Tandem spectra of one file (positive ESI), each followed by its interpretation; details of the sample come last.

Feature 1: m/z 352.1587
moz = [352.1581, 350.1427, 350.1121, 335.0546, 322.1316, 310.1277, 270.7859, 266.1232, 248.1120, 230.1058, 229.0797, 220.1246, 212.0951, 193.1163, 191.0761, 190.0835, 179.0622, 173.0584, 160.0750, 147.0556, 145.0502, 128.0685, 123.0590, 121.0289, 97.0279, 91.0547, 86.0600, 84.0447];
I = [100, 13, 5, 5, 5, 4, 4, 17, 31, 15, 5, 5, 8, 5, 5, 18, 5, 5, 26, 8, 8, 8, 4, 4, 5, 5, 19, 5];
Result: Small ions: 91.0547 C7H7+, 86.0600 C4H8NO+, 84.0447 C4H6NO+. Commonly read as 84.0447 (glutamate or glutamine fragment), though other structures fit. No formula scored well. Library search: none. RT = 0.7 min

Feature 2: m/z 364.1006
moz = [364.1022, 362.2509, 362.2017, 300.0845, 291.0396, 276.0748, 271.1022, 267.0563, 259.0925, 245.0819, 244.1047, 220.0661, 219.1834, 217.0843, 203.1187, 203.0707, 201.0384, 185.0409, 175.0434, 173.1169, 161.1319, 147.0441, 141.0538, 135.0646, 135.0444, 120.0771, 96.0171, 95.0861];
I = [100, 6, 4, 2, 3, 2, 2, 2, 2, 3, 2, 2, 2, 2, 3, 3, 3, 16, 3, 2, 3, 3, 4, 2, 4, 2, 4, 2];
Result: Precursor loses CH2O2 + H2O to 300.0845. Small ions: 161.1319 C12H17+, 95.0861 C7H11+. No formula scored well. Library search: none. RT = 2.1 min

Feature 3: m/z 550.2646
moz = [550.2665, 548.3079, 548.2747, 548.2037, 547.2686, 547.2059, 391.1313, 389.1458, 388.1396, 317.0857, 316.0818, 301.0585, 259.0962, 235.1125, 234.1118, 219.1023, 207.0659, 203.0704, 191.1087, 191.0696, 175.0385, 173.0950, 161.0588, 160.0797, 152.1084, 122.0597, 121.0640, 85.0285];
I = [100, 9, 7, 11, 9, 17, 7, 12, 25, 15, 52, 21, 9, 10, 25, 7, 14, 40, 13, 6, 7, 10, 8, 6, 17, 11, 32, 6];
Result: Formula candidates: C28H40NO10+ (74% of fragment height). If right, neutral C28H39NO10, [M+H]+. Assuming C28H40NO10+: main product ions: 388.1396 C20H22NO7+, 316.0818 C16H14NO6+, 259.0962 C15H15O4+, 234.1118 C13H16NO3+, 219.1023 C13H15O3+, 207.0659 C11H11O4+, 203.0704 C12H11O3+, 191.0696 C11H11O3+, 175.0385 C10H7O3+, 173.0950 C12H13O+, 161.0588 C10H9O2+, 122.0597 C7H8NO+, 121.0640 C8H9O+, 85.0285 C4H5O2+. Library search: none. RT = 2.1 min

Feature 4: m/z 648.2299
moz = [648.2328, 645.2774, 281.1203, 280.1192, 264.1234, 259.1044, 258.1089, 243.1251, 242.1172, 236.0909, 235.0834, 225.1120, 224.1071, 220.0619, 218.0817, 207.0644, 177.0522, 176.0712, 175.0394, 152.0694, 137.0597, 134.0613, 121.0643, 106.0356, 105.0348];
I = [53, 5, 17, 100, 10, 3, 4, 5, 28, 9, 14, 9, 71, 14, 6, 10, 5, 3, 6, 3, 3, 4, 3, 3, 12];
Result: Ion formula probably C32H34N5O10+. (p = 0.51). RT = 2.5 min.
Peak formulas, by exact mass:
- m/z 175.0394 C10H7O3+
- m/z 207.0644 C11H11O4+
- m/z 218.0817 C12H12NO3+
- m/z 224.1071 C15H14NO+
- m/z 235.0834 C10H11N4O3+
- m/z 236.0909 C12H14NO4+
- m/z 242.1172 C15H16NO2+
- m/z 648.2328 precursor

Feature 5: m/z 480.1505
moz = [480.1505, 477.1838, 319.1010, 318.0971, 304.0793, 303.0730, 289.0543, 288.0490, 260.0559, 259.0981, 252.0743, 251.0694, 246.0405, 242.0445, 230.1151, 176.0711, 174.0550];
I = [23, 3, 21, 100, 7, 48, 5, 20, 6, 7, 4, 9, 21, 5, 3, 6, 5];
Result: Ion C22H26NO11+, likely [M+H]+ of C22H25NO11; structure open. Class: Quinolines and derivatives. (p = 0.82). RT = 2.7 min.
Peak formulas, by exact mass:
- m/z 174.0550 C10H8NO2+
- m/z 176.0711 C10H10NO2+
- m/z 242.0445 C13H8NO4+
- m/z 246.0405 C12H8NO5+
- m/z 251.0694 C16H11O3+
- m/z 259.0981 C15H15O4+
- m/z 260.0559 C13H10NO5+
- m/z 288.0490 C14H10NO6+
- m/z 318.0971 C16H16NO6+
- m/z 480.1505 precursor

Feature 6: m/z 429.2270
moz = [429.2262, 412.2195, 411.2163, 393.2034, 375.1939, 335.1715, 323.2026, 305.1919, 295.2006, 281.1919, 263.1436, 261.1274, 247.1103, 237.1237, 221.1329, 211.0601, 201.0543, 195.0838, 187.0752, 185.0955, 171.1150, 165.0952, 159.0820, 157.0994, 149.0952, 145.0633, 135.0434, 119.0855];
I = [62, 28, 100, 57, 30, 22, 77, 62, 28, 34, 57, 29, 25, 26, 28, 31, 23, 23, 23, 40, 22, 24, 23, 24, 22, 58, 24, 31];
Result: Ion formula probably C25H33O6+. (p = 0.84). RT = 3.0 min.
Peak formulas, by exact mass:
- m/z 119.0855 C9H11+
- m/z 135.0434 C8H7O2+
- m/z 149.0952 C10H13O+
- m/z 185.0955 C13H13O+
- m/z 187.0752 C12H11O2+
- m/z 201.0543 C12H9O3+
- m/z 211.0601 C10H11O5+
- m/z 221.1329 C17H17+
- m/z 263.1436 C19H19O+
- m/z 305.1919 C22H25O+
- m/z 323.2026 C22H27O2+
- m/z 375.1939 C25H27O3+
- m/z 393.2034 C25H29O4+
- m/z 411.2163 C25H31O5+
- m/z 429.2262 precursor

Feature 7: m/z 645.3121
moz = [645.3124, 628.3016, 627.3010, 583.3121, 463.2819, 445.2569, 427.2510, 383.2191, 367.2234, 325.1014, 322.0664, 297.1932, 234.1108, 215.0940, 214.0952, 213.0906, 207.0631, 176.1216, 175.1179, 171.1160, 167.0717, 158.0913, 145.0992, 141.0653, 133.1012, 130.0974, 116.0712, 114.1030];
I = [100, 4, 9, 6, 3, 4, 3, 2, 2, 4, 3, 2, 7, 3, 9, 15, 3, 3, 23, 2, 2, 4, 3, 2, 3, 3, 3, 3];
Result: Precursor loses H2O to 627.3010. Small ions: 141.0653 C6H9N2O2+, 133.1012 C10H13+, 116.0712 C5H10NO2+. Formula candidates: C32H45N4O10+ (88% of fragment height); C30H46N4NaO10+ (92% of fragment height). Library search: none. RT = 3.2 min

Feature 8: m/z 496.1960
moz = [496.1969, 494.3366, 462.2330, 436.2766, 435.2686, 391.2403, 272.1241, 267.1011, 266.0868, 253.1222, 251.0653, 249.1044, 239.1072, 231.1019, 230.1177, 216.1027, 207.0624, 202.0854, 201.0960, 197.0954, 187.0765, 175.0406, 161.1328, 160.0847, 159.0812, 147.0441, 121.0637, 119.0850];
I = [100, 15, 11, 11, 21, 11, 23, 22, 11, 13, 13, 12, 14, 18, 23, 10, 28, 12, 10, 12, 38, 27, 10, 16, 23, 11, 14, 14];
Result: Small ions: 161.1328 C12H17+, 119.0850 C9H11+. No formula scored well. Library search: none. RT = 3.4 min

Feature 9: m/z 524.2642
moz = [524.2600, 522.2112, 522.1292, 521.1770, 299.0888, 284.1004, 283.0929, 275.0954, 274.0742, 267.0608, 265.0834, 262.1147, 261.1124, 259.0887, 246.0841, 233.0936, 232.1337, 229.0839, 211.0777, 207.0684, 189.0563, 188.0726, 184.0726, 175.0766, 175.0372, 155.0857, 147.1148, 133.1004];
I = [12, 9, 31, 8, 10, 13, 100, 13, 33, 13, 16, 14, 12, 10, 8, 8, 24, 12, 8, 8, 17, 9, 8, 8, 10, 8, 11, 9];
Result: Small ions: 155.0857 C12H11+, 133.1004 C10H13+. No formula scored well. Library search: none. RT = 4.0 min

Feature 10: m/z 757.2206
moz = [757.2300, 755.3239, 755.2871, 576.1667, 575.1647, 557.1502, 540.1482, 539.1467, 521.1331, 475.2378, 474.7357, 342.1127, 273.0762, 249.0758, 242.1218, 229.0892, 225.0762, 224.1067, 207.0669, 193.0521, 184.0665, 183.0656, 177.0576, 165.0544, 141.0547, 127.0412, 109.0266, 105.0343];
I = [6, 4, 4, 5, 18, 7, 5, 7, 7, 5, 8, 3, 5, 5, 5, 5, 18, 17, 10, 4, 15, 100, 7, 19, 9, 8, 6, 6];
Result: Ion formula probably C33H41O20+. (p = 0.68). RT = 4.1 min.
Peak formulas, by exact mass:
- m/z 105.0343 C7H5O+
- m/z 141.0547 C7H9O3+
- m/z 165.0544 C9H9O3+
- m/z 183.0656 C9H11O4+
- m/z 225.0762 C11H13O5+
- m/z 249.0758 C13H13O5+
- m/z 273.0762 C15H13O5+
- m/z 521.1331 C17H29O18+
- m/z 539.1467 C17H31O19+
- m/z 557.1502 C24H29O15+

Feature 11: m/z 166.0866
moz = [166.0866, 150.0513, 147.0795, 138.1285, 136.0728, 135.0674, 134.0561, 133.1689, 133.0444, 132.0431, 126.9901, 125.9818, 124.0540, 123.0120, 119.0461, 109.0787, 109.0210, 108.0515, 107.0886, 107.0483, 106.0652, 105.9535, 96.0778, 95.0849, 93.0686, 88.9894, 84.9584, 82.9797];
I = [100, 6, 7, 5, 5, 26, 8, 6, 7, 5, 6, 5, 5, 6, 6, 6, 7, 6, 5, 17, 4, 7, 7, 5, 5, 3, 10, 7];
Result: Ion C9H12NO2+, likely [M+H]+ of C9H11NO2; structure open. RT = 4.4 min

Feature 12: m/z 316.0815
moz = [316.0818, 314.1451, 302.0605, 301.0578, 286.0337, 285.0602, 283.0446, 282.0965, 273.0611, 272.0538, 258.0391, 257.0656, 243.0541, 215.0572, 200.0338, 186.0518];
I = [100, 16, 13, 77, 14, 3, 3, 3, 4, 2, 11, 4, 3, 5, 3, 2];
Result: Ion C16H14NO6+, likely [M+H]+ of C16H13NO6; structure open. (p = 0.87). RT = 4.5 min.
Peak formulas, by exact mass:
- m/z 200.0338 C11H6NO3+
- m/z 258.0391 C13H8NO5+
- m/z 286.0337 C14H8NO6+
- m/z 301.0578 C15H11NO6+•
- m/z 316.0818 precursor

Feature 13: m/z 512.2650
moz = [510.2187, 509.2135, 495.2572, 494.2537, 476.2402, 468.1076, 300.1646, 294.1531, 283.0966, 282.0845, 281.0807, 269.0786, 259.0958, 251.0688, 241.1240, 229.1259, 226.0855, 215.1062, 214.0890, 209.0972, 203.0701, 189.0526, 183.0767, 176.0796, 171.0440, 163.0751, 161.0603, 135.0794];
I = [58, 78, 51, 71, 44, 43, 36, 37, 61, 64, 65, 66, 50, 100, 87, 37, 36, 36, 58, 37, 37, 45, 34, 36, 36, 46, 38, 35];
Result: Precursor loses H2O to 494.2537. No formula scored well. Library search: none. RT = 4.5 min

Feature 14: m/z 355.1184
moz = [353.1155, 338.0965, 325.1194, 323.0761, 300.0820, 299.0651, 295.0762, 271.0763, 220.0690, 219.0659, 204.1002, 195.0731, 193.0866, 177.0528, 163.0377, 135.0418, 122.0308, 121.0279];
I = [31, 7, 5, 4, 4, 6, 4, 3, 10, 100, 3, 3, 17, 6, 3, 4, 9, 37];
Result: The ion is C20H19O6+. A better scan would help confirm this. (p = 0.91). RT = 4.9 min.
Peak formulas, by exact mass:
- m/z 121.0279 C7H5O2+
- m/z 193.0866 C11H13O3+
- m/z 219.0659 C12H11O4+
Candidates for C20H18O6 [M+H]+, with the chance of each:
- CC1(C)C=Cc2c(cc(O)c3c2OC(c2ccc(O)cc2)C(O)C3=O)O1 12%
- C=C(C)C1Cc2c(cc3c(c2O)C(=O)C(O)C(c2ccc(O)cc2)O3)O1 8%
- CC1(C)C=Cc2c(cc3c(c2O)C(=O)CC(c2c(O)cccc2O)O3)O1 5%
- not listed 75%

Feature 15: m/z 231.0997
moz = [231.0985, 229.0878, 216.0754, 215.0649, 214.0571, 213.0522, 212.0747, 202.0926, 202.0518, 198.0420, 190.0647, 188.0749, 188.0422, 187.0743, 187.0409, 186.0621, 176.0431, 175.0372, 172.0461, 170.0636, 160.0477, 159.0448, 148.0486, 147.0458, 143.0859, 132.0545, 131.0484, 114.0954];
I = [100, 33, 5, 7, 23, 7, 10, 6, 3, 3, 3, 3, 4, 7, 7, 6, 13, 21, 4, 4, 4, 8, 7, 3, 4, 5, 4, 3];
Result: The ion is C12H16NaO3+. This ion alone may not settle the call. RT = 5.1 min

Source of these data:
Sample origin: Citrus sinensis
Mass spectrometer: maXis 4G
Preparation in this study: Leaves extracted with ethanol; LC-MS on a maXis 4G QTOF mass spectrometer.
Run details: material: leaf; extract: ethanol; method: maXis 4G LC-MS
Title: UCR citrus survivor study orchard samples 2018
